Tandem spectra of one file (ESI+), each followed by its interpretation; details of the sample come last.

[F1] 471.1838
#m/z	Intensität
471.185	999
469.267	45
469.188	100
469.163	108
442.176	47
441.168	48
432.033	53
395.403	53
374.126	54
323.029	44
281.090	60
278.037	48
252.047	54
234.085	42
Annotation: Ion formula probably C20H32NaO11+. Another ion of the same compound would help confirm this. RT 2.3 min.

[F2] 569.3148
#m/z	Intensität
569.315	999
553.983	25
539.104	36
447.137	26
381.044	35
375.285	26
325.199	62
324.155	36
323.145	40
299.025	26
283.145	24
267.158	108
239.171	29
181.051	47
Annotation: Ion formula probably C24H50NaO13+. Another ion of the same compound would help confirm this. RT 2.7 min.

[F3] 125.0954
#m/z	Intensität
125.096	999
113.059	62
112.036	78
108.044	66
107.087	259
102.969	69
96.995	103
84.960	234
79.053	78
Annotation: The ion is C8H13O+. A better scan would help confirm this. RT 0.9 min.

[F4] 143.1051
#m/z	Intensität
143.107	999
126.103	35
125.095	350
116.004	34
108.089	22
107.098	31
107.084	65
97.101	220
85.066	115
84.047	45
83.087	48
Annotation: Precursor loses H2O to 125.095, 2 H2O to 107.084. Low-mass fragments fit 97.101 C7H13+. No formula scored well. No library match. RT 0.9 min.

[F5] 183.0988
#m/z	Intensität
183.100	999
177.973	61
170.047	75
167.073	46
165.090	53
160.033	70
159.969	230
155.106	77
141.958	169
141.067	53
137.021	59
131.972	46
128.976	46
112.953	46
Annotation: Likely inorganic or metal-containing ion. A better scan would help confirm this. RT 0.7 min.

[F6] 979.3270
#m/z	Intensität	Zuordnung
727.448	92
664.509	83
640.762	80
596.339	89
573.138	102
557.521	92
531.230	105
502.162	398
501.159	999
500.993	86
405.816	130
325.088	86	C13H18NaO8+
316.964	108
185.079	114	C7H14NaO4+
Annotation: The ion is C40H60NaO26+. A better scan would help confirm this. RT 1.9 min.

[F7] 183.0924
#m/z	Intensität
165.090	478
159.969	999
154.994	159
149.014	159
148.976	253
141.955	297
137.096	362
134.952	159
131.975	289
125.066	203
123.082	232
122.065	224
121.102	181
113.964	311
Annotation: No formula scored well. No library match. RT 1.5 min.

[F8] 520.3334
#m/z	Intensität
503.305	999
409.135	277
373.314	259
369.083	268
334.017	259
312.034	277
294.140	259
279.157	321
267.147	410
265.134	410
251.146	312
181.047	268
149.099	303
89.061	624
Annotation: Ion formula probably C22H50NO12+. A better scan would help confirm this. Much of the strong signal is not assigned to this ion. RT 2.6 min.

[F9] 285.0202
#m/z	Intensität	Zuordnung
285.020	559	precursor
283.154	135
255.059	21
227.135	21
205.090	24
195.104	27
157.012	36
156.011	999	C6H6NO2S+
130.016	23
123.080	23
108.044	137	C6H6NO+
92.049	20
Annotation: Tentatively Sulfachloropyridazine, Nc1ccc(S(=O)(=O)Nc2ccc(Cl)nn2)cc1 (C10H9ClN4O2S, [M+H]+). Likely class: Benzene and substituted derivatives. A better scan would help confirm this. RT 2.5 min.
Chance of each structure for C10H9ClN4O2S [M+H]+: 0.54 Sulfachloropyridazine, Nc1ccc(S(=O)(=O)Nc2ccc(Cl)nn2)cc1; 0.31 Sulfaclozine, Nc1ccc(S(=O)(=O)Nc2cncc(Cl)n2)cc1; 0.03 sulfachlorpyrazine, Nc1ccc(S(=O)(=O)Nc2cnc(Cl)cn2)cc1; 0.12 other

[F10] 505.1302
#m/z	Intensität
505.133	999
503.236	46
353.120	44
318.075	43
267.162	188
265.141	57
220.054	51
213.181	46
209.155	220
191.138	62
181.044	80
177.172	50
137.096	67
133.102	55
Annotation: Ion formula probably C22H26NaO12+. A better scan would help confirm this. RT 2.7 min.

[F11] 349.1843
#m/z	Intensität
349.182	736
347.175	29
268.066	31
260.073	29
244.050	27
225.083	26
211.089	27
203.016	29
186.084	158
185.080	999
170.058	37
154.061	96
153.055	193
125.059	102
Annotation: Low-mass fragments fit 154.061 C6H8N3O2+, 153.055 C8H9O3+. No formula scored well. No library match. RT 2.0 min.

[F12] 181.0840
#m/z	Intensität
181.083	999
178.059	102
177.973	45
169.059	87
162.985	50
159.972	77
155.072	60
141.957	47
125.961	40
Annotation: Ion formula probably C8H14NaO3+. A better scan would help confirm this. RT 1.0 min.

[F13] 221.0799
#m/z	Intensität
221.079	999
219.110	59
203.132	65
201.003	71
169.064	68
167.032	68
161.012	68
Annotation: Ion formula probably C12H13O4+. A better scan would help confirm this. RT 1.8 min.

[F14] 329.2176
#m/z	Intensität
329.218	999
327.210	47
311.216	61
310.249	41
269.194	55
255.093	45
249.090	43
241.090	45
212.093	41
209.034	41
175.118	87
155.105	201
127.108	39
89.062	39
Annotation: The ion is C15H29N4O4+. A better scan would help confirm this. RT 2.7 min.

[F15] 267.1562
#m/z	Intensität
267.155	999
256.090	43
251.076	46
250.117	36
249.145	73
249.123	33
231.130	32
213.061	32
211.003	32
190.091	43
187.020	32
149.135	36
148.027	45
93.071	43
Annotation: Ion formula probably C13H24NaO4+. A better scan would help confirm this. RT 2.3 min.

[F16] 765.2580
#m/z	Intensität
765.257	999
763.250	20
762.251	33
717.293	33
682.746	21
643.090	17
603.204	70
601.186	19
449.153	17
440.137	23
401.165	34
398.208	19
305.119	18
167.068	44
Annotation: Tentatively Eleutheroside E, COc1cc(C2OCC3C(c4cc(OC)c(OC5OC(CO)C(O)C(O)C5O)c(OC)c4)OCC23)cc(OC)c1OC1OC(CO)C(O)C(O)C1O or a related isomer (C34H46O18, [M+Na]+). RT 2.5 min.

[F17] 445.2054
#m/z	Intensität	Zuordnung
310.096	37
267.153	50
266.145	97
265.142	999	C15H21O4+
247.132	208	C15H19O3+
211.113	63
199.109	128
193.086	77	C11H13O3+
191.109	36
159.079	57
149.097	35
147.082	119
133.062	38
111.043	57
Annotation: Tentatively dihydrophaseic acid 4-O-glucoside, CC(C=CC1(O)C2(C)COC1(C)CC(OC1OC(CO)C(O)C(O)C1O)C2)=CC(=O)O or a related isomer (C21H32O10, [M+H]+). A better scan would help confirm this. RT 2.3 min.
Chance of each structure for C21H32O10 [M+H]+: 0.56 dihydrophaseic acid 4-O-glucoside, CC(C=CC1(O)C2(C)COC1(C)CC(OC1OC(CO)C(O)C(O)C1O)C2)=CC(=O)O; 0.44 other

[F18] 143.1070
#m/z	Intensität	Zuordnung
143.107	999	precursor
132.983	28
126.106	26
125.985	39
125.095	667	C8H13O+ (loss of H2O)
125.028	51
120.046	36
107.083	261
98.103	45
97.100	73	C7H13+ (loss of CH2O2)
97.068	35
85.064	170	C5H9O+ (loss of C3H6O)
83.086	59	C6H11+ (loss of C2H4O2)
83.046	65
Annotation: Ion C8H15O2+, likely [M+H]+ of C8H14O2; structure open. A better scan would help confirm this. RT 0.9 min.
Chance of each structure for C8H14O2 [M+H]+: 0.09 gamma-Octanolactone, CCCCC1CCC(=O)O1; 0.04 3,6-Octanedione, CCC(=O)CCC(=O)CC; 0.03 6-methylheptane-2,5-dione, CC(=O)CCC(=O)C(C)C; 0.03 3-methylheptane-2,6-dione, CC(=O)CCC(C)C(C)=O; 0.03 2,5-Octanedione, CCCC(=O)CCC(C)=O; 0.78 other

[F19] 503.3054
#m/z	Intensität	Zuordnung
503.309	411	precursor
435.126	153
420.083	116
357.064	122
326.099	112
309.100	102
307.132	109
267.199	156
221.136	129
175.100	265
146.994	99
133.087	999	C6H13O3+ from *CCOCCOCCO
89.060	748	C4H9O2+ from *CCOCCO
87.040	139
Annotation: Likely undecaethylene glycol, OCCOCCOCCOCCOCCOCCOCCOCCOCCOCCOCCO (C22H46O12, [M+H]+). Likely class: Organooxygen compounds. RT 2.6 min.
Chance of each structure for C22H46O12 [M+H]+: 0.83 undecaethylene glycol, OCCOCCOCCOCCOCCOCCOCCOCCOCCOCCOCCO; 0.17 other

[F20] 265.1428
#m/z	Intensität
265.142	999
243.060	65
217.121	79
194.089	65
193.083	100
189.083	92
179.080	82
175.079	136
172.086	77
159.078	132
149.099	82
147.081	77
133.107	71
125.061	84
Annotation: The ion is C15H21O4+. A better scan would help confirm this. RT 2.3 min.

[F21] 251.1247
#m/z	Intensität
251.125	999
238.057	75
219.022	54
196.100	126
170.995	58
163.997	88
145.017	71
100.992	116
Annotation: Ion formula probably C12H20NaO4+. A better scan would help confirm this. RT 1.8 min.

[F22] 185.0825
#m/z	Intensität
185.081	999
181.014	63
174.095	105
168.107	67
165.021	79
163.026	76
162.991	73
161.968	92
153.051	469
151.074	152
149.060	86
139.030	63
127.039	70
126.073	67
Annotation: Precursor loses 2 H2O to 149.060. Low-mass fragments fit 127.039 C6H7O3+. No formula scored well. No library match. RT 1.9 min.

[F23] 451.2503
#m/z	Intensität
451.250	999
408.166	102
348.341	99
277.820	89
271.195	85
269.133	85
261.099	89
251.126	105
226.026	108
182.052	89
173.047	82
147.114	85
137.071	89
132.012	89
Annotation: The ion is C19H40NaO10+. Another ion of the same compound would help confirm this. RT 2.6 min.

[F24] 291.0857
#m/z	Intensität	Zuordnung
291.086	330	precursor
274.076	93
245.080	117	C14H13O4+ (loss of CH2O2)
235.049	80
195.017	75
166.013	91
165.054	96	C9H9O3+
147.054	107
143.055	69
140.047	83
139.038	999	C7H7O3+
134.071	69
131.057	72
123.043	317	C7H7O2+
Annotation: Ion C15H15O6+, likely [M+H]+ of C15H14O6; structure open. RT 1.6 min.
Chance of each structure for C15H14O6 [M+H]+: 0.35 epicatechin, Oc1cc(O)c2c(c1)OC(c1ccc(O)c(O)c1)C(O)C2; 0.04 O=C1C=CC(C2Oc3cc(O)cc(O)c3CC2O)CC1=O; 0.61 other

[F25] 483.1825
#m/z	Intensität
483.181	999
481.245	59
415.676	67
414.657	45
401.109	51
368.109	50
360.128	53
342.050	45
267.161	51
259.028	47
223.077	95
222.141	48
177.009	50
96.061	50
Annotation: Ion formula probably C21H32NaO11+. Another ion of the same compound would help confirm this. RT 2.4 min.

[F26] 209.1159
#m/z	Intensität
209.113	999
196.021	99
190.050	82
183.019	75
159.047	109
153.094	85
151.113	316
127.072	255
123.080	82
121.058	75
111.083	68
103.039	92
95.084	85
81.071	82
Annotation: Low-mass fragments fit 103.039 C4H7O3+. No formula scored well. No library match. RT 2.4 min.

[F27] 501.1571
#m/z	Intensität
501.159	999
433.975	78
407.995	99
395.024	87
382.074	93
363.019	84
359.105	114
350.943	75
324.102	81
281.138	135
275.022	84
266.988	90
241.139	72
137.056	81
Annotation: Ion formula probably C20H30NaO13+. A better scan would help confirm this. RT 1.8 min.

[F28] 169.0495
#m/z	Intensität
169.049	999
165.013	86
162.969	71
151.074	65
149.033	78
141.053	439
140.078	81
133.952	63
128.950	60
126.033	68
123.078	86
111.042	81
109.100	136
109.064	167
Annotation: The ion is C8H9O4+. A better scan would help confirm this. RT 1.5 min.

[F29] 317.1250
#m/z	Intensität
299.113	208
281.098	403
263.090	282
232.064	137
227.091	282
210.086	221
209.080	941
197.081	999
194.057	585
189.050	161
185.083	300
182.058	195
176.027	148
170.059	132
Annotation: Precursor loses H2O to 299.113, C5H8O4 to 185.083. Formula candidates: C15H17N4O4+ (75% of fragment height). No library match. RT 2.0 min.
